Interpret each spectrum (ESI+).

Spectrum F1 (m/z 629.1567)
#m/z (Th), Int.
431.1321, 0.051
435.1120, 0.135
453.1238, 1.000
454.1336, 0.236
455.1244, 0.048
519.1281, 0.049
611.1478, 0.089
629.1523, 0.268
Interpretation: Losses from the precursor: C6H8O6 to 453.1238. Tentative formulas, best first: C29H29N2O14+ (score 0.28, explains 84%). Observed at 5.7 min.

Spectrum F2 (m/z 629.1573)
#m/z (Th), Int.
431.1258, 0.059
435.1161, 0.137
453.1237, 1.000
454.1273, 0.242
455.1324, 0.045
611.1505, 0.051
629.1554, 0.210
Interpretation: Losses from the precursor: C6H8O6 to 453.1237. Tentative formulas, best first: C29H29N2O14+ (score 0.15, explains 92%). Observed at 5.8 min.

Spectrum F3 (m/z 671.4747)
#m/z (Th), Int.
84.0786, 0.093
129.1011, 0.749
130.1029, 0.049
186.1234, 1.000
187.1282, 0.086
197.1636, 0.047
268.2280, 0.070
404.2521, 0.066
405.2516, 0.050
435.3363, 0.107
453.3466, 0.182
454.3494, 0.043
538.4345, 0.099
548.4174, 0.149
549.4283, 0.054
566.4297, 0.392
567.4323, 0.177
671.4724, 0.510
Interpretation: Tentative formulas, best first: C43H63N2O4+ (score 0.48, explains 85%). Observed at 5.9 min.

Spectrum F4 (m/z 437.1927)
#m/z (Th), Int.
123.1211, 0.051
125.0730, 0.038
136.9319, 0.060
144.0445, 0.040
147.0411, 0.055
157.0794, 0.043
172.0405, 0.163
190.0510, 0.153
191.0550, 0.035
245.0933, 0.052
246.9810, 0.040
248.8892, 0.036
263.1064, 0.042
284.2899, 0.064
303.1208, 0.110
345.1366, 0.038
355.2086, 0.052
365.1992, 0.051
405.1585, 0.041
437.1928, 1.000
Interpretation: Tentative composition C24H30NaO6+. This scan alone may not settle the call. Observed at 6.0 min.

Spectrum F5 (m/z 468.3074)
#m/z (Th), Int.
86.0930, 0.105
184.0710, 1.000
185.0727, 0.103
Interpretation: Composition C22H47NO7P+; not identified further. Likely class: Glycerophospholipids. This scan alone may not settle the call. Observed at 6.0 min.
Peak formulas, by exact mass: 184.0710 C5H15NO4P+

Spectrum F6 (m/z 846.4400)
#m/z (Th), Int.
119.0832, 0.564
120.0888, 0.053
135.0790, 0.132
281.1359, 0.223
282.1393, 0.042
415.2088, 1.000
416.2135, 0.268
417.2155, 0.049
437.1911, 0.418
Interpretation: [2M+NH4]+ of C24H30O6; a weak lead is Austinoneol, C=C1C2(C)CC3=C(C)C4(C=CC(=O)OC4(C)C)CCC3(C)C1(C(=O)OC)C(=O)C2O or something close to it. This ion alone may not settle the call. Observed at 6.1 min.
Peak formulas, by exact mass: 135.0790 C9H11O+; 281.1359 C15H21O5+; 415.2088 C24H31O6+; 437.1911 C26H29O6+

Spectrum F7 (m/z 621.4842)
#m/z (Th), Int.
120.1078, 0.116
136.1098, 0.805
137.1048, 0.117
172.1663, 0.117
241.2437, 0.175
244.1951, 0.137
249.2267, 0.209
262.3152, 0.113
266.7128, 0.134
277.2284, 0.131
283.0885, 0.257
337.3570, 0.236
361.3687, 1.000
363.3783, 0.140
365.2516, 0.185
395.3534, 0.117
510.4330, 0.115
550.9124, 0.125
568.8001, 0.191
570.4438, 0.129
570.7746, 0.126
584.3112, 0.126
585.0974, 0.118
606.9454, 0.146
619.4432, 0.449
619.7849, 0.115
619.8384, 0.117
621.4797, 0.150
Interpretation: Unassigned. Observed at 6.2 min.

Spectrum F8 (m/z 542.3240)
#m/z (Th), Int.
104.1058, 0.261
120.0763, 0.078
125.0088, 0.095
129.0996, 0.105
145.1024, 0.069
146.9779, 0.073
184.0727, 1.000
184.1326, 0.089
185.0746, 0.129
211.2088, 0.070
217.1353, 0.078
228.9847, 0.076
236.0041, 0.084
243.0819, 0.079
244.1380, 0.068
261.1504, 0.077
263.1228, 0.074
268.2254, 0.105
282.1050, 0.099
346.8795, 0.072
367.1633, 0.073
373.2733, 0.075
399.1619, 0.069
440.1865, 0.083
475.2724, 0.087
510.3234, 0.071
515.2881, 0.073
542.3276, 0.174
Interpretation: Probably LPC 20:5, C28H48NO7P, as [M+H]+. Observed at 6.2 min.
Peak formulas, by exact mass: 104.1058 C5H14NO+; 184.0727 C5H15NO4P+; 184.1326 C10H18NO2+; 268.2254 C16H30NO2+; 367.1633 C19H28O5P+

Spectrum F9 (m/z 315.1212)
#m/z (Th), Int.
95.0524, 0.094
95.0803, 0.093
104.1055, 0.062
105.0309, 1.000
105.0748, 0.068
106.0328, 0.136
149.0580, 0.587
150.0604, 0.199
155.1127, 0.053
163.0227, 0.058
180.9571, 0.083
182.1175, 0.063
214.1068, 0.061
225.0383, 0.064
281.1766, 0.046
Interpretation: [M+H]+ of C18H18O5, probably Diethylene glycol dibenzoate, O=C(OCCOCCOC(=O)c1ccccc1)c1ccccc1. Some main peaks are unassigned, so the spectrum may be mixed. Observed at 6.3 min.

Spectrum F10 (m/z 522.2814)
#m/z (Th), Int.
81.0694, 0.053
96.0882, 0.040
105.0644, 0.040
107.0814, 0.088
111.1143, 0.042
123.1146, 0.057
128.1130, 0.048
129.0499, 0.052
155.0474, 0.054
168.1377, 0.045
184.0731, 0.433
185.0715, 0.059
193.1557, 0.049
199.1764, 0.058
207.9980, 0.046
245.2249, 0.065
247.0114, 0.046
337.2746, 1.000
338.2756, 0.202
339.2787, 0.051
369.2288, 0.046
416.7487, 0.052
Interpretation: Composition C24H45NO9P+; not identified further. This scan alone may not settle the call. Observed at 6.3 min.

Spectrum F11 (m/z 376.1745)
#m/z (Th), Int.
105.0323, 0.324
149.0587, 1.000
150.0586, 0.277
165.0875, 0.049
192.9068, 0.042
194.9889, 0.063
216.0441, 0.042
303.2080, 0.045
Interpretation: [M+NH4]+ of C20H22O6, probably Triethylene glycol dibenzoate, O=C(OCCOCCOCCOC(=O)c1ccccc1)c1ccccc1. Likely class: Benzene and substituted derivatives. This scan alone may not settle the call. Observed at 6.3 min.
Ranked candidates for C20H22O6 [M+NH4]+: Triethylene glycol dibenzoate, O=C(OCCOCCOCCOC(=O)c1ccccc1)c1ccccc1, p=86%; none of these, p=14%
Peak formulas, by exact mass: 105.0323 C7H5O+ benzoyl; 149.0587 C9H9O2+ (piece *CCOC(=O)c1ccccc1)

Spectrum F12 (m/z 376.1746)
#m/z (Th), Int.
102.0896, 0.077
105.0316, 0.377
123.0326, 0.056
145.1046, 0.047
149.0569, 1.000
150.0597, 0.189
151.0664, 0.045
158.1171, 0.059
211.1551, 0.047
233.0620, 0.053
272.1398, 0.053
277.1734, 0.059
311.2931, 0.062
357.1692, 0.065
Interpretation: Composition C20H26NO6+; not identified further. This scan alone may not settle the call. Some main peaks are unassigned, so the spectrum may be mixed. Observed at 6.3 min.

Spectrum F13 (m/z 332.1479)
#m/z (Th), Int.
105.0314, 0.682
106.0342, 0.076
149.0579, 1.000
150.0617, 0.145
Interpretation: [M+NH4]+ of C18H18O5: Diethylene glycol dibenzoate, O=C(OCCOCCOC(=O)c1ccccc1)c1ccccc1. Likely class: Benzene and substituted derivatives. This scan alone may not settle the call. Observed at 6.4 min.
Ranked candidates for C18H18O5 [M+NH4]+: Diethylene glycol dibenzoate, O=C(OCCOCCOC(=O)c1ccccc1)c1ccccc1, p=91%; none of these, p=9%
Peak formulas, by exact mass: 149.0579 C9H9O2+ (piece *CCOC(=O)c1ccccc1)

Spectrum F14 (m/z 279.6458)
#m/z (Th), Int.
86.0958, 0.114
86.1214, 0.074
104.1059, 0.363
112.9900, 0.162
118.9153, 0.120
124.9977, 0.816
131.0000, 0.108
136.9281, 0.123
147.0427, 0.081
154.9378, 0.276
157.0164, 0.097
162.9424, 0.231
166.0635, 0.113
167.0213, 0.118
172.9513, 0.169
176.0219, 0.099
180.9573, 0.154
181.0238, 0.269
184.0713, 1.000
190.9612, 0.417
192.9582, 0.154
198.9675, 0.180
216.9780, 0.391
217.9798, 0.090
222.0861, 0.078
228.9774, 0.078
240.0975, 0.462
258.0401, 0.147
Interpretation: Unassigned. Observed at 6.4 min.

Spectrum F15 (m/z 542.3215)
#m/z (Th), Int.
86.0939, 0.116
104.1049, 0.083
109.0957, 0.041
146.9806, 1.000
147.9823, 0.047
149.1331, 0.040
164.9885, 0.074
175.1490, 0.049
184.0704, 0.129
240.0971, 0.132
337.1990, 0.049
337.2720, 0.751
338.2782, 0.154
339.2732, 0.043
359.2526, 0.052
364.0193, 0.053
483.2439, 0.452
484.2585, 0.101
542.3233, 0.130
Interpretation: C26H50NNaO7P+; most likely C26H50NO7P as [M+Na]+. No structure assigned. Likely class: Glycerophospholipids. Observed at 6.4 min.
Peak formulas, by exact mass: 146.9806 C2H5NaO4P+; 337.2720 C21H37O3+; 483.2439 C23H41NaO7P+; 542.3233 precursor

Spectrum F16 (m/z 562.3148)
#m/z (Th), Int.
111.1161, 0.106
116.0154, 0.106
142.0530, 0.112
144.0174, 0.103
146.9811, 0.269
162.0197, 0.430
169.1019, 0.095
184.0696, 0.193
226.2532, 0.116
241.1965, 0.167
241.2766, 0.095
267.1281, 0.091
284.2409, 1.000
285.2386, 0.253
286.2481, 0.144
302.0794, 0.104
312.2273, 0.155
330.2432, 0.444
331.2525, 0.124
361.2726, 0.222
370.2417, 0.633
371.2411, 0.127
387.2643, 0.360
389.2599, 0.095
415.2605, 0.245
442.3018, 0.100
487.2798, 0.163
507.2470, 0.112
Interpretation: Losses from the precursor: C2H5NO2 to 487.2798. Small ions: 111.1161 C8H15+. Observed at 6.4 min.

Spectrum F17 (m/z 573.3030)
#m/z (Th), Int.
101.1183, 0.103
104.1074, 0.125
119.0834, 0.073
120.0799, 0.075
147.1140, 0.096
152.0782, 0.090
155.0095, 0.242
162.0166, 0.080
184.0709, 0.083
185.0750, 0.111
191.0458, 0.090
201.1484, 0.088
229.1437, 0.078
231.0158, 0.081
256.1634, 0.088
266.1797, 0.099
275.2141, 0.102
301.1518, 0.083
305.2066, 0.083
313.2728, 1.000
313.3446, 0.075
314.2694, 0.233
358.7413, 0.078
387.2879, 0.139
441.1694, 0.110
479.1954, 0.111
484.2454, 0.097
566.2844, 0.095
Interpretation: A weak lead: LPI 16:0, C25H49O12P, [M+H]+. This scan alone may not settle the call. Observed at 6.5 min.
Peak formulas, by exact mass: 119.0834 C9H11+; 155.0095 C3H8O5P+; 191.0458 C7H12O4P+; 301.1518 C15H26O4P+; 305.2066 C19H29O3+; 313.2728 C19H37O3+; 313.3446 C21H45O+

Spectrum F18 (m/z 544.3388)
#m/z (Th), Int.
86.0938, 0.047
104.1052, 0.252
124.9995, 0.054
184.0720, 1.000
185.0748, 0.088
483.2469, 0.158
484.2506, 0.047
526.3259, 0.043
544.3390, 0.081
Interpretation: Probably LPC 20:4, C28H50NO7P, as [M+H]+. Observed at 6.5 min.
Peak formulas, by exact mass: 104.1052 C5H14NO+; 124.9995 C2H6O4P+; 184.0720 C5H15NO4P+; 526.3259 C28H49NO6P+; 544.3390 precursor

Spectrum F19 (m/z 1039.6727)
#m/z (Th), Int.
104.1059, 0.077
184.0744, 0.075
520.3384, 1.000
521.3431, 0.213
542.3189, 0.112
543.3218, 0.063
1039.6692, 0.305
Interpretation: Tentative composition C52H101N2O14P2+. Some main peaks are unassigned, so the spectrum may be mixed. Observed at 6.5 min.

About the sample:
Sample origin: Homo sapiens
MS platform: maXis
Study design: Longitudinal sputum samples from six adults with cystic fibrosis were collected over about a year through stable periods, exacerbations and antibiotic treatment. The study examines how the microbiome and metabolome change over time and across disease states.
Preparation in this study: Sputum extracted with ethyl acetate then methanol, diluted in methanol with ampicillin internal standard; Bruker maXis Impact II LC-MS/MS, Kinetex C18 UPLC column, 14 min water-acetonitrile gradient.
Sample: extract: ethyl acetate and methanol; clinical group: cystic fibrosis; method: Bruker maXis Impact II, C18 reversed-phase LC-MS/MS; material: sputum
Data set: Longitudinal CF Sputum Samples
Tags: Cystic Fibrosis
Accession: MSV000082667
